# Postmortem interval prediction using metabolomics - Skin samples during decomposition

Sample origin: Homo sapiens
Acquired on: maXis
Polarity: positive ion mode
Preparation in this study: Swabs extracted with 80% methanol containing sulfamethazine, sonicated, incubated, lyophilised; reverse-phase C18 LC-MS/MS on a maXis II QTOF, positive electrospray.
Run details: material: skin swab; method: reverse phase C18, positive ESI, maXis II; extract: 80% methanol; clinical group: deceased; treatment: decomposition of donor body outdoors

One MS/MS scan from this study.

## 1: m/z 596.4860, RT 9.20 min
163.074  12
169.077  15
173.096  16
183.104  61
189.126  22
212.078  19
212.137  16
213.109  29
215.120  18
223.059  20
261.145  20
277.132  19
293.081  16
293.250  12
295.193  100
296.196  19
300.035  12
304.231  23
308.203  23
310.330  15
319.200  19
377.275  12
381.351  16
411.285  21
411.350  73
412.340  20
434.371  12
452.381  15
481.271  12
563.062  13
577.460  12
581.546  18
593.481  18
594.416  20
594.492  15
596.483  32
Ion formula probably C35H66NO6+.
